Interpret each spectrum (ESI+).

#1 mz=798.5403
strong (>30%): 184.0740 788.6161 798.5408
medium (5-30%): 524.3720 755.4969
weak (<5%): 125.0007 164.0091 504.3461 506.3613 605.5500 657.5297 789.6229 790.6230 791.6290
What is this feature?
Ion formula C45H78NNaO7P+; adduct and structure open. Another ion of the same compound would help confirm this. Elutes at 7.1 min.

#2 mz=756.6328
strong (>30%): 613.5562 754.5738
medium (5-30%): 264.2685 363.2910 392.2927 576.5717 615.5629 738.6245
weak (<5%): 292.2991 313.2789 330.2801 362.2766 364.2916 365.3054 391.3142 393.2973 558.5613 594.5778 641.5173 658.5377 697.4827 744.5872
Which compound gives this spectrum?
Ion formula C44H86NO8+; adduct and structure open. Likely class: Sphingolipids. Elutes at 7.3 min.
Peak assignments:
264.2685 C18H34N+
363.2910 C23H39O3+
576.5717 C38H74NO2+
613.5562 C41H73O3+
738.6245 C44H84NO7+ (loss of H2O)

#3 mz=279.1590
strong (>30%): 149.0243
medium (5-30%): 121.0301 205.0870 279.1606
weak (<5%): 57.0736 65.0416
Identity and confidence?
Tentatively Dibutyl phthalate, CCCCOC(=O)c1ccccc1C(=O)OCCCC or a related isomer (C16H22O4, [M+H]+). Likely class: Benzene and substituted derivatives. Elutes at 7.3 min.
Ranked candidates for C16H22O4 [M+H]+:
Octyl hydrogen phthalate, CCCCCCCCOC(=O)c1ccccc1C(=O)O 30%
Dibutyl phthalate, CCCCOC(=O)c1ccccc1C(=O)OCCCC 13%
Diisobutyl phthalate, CC(C)COC(=O)c1ccccc1C(=O)OCC(C)C 5%
Butyl isobutyl phthalate, CCCCOC(=O)c1ccccc1C(=O)OCC(C)C 4%
none of these 48%
Peak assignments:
149.0243 C8H5O3+
205.0870 C12H13O3+ (loss of C4H10O)
279.1606 precursor

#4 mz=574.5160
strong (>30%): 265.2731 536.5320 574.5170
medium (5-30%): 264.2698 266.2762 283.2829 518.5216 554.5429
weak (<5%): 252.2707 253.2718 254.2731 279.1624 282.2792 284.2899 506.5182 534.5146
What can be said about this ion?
Ion formula C35H69NNaO3+; adduct and structure open. Another ion of the same compound would help confirm this. Elutes at 7.1 min.

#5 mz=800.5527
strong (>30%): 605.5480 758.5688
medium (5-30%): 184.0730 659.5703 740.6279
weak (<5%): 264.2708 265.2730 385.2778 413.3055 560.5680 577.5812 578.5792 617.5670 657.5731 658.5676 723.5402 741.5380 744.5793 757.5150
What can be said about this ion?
Tentatively the lipid PE O-40:6 (C45H80NO7P, [M+Na]+). Another ion of the same compound would help confirm this. Elutes at 7.3 min.

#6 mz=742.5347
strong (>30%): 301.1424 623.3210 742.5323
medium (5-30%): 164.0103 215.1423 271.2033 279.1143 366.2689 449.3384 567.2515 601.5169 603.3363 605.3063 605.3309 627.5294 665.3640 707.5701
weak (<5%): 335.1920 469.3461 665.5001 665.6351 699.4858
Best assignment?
Probably PE 34:0, C39H78NO8P, as [M+Na]+. A better scan would help confirm this. Elutes at 7.3 min.
Peak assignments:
449.3384 C24H50O5P+
601.5169 C37H70NaO4+
742.5323 precursor

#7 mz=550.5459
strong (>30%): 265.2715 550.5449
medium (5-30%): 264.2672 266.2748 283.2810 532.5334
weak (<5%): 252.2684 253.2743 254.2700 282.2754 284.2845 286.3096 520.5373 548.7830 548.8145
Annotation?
Ion formula C36H70NO2+; adduct and structure open. The selected precursor is its M+2 isotope peak. Elutes at 7.4 min.

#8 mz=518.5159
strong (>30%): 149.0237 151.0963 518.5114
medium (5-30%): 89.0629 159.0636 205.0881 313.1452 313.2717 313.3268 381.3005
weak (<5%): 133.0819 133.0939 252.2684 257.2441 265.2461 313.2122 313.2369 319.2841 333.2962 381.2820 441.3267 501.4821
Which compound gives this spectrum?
Ion formula probably C31H68NO4+. A better scan would help confirm this. Elutes at 7.4 min.

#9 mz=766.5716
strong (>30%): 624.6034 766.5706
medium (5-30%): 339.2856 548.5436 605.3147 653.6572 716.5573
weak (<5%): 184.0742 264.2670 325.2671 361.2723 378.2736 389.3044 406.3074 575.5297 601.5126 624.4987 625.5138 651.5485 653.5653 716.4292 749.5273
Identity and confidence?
Ion formula probably C44H81NO7P+. Elutes at 7.4 min.

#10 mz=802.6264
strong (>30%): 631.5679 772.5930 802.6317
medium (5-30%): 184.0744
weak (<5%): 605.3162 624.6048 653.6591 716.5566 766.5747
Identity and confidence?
Ion formula probably C45H89NO8P+. Elutes at 7.4 min.
Peak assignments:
184.0744 C5H15NO4P+
631.5679 C41H75O4+
802.6317 precursor

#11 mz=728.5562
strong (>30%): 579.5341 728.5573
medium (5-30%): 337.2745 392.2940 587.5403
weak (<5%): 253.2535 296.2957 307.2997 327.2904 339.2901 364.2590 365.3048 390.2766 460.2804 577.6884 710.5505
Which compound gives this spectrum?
Tentatively the lipid PE O-36:3 (C41H78NO7P, [M+H]+). Elutes at 7.2 min.
Peak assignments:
337.2745 C21H37O3+
339.2901 C21H39O3+
579.5341 C37H71O4+
587.5403 C39H71O3+
728.5573 precursor

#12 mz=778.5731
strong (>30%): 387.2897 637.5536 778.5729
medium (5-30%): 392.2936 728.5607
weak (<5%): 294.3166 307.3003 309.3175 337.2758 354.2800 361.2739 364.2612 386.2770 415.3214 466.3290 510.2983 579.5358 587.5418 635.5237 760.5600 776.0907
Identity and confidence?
Ion formula C45H81NO7P+; adduct and structure open. Elutes at 7.2 min.

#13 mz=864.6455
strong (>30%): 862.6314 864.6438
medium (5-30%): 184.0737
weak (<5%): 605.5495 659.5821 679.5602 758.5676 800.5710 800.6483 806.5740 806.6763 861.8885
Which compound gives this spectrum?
Ion formula probably C50H91NO8P+. A better scan would help confirm this. Elutes at 7.3 min.

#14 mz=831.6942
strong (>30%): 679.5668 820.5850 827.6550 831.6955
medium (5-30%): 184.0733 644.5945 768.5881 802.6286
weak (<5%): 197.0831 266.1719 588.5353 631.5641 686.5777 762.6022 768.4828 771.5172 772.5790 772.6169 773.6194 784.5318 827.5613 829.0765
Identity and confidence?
Ion formula probably C47H96N2O7P+. Elutes at 7.4 min.

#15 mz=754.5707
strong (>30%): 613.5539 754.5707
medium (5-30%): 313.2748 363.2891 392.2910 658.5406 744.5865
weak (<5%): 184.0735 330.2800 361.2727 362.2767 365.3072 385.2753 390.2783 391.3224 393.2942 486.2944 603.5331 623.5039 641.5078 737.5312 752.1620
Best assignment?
Ion formula probably C43H81NO7P+. Likely class: Glycerophospholipids. Elutes at 7.3 min.
Peak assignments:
313.2748 C19H37O3+
363.2891 C23H39O3+
392.2910 C20H43NO4P+
613.5539 C41H73O3+
754.5707 precursor

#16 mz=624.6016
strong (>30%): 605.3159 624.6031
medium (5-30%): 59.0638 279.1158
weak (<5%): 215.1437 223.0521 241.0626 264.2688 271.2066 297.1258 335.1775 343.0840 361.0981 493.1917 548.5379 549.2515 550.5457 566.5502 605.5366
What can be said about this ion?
Reads as inorganic or metal-containing ion. A better scan would help confirm this. Elutes at 7.4 min.

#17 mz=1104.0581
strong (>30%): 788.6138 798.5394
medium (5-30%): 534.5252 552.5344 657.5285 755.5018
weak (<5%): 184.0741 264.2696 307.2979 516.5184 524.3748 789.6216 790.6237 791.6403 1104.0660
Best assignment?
Ion formula probably C70H139N2O6+. Much of the strong signal is not assigned to this ion. Elutes at 7.2 min.

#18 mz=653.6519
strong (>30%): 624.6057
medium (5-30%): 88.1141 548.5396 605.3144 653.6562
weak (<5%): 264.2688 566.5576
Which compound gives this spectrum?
Reads as inorganic or metal-containing ion. Elutes at 7.4 min.

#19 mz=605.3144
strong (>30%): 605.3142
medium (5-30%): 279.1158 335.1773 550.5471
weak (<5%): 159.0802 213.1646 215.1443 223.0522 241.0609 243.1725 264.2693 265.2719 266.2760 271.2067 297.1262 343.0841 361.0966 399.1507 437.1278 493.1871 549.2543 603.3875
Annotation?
Likely Bis (2,4-di-tert-butylphenyl) pentaerythritol diphosphite, CC(C)(C)c1ccc(OP2OCC3(CO2)COP(Oc2ccc(C(C)(C)C)cc2C(C)(C)C)OC3)c(C(C)(C)C)c1 (C33H50O6P2, [M+H]+). Likely class: Benzene and substituted derivatives. Elutes at 7.4 min.
Ranked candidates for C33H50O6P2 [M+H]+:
Bis (2,4-di-tert-butylphenyl) pentaerythritol diphosphite, CC(C)(C)c1ccc(OP2OCC3(CO2)COP(Oc2ccc(C(C)(C)C)cc2C(C)(C)C)OC3)c(C(C)(C)C)c1 75%
none of these 25%
Peak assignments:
159.0802 C11H11O+
213.1646 C16H21+
215.1443 C15H19O+
223.0522 C11H12O3P+
271.2067 C19H27O+
343.0841 C15H21O5P2+
361.0966 C15H23O6P2+
399.1507 C19H29O5P2+ (*P1OCC2(CO1)COP(Oc1ccc(C(C)(C)C)cc1C(C)(C)C)OC2)
437.1278 C21H27O6P2+
549.2543 C29H43O6P2+ (loss of C4H8)
605.3142 precursor

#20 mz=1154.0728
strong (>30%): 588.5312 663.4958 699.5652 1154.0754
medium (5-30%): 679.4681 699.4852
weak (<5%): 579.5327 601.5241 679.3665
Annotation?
Ion formula probably C72H142N2NaO6+. Another ion of the same compound would help confirm this. Much of the strong signal is not assigned to this ion. Elutes at 7.4 min.

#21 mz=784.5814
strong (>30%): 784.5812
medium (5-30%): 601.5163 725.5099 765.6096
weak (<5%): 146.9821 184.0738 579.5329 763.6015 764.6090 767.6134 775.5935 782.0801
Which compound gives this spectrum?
Ion formula probably C42H84NNaO8P+. Likely class: Glycerophospholipids. Elutes at 7.1 min.
Peak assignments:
146.9821 C2H5NaO4P+
725.5099 C39H75NaO8P+ (loss of C3H9N)
784.5812 precursor

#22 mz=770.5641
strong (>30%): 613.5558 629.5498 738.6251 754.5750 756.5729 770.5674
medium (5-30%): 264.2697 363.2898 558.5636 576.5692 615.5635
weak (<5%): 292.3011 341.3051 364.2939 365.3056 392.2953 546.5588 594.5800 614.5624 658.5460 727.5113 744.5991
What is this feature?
Ion formula probably C41H82NNaO8P+. Elutes at 7.3 min.

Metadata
Organism: Mus musculus
This injection: time: 1 year old; material: retinal tissue; sex: male; method: QTOF positive mode
Title: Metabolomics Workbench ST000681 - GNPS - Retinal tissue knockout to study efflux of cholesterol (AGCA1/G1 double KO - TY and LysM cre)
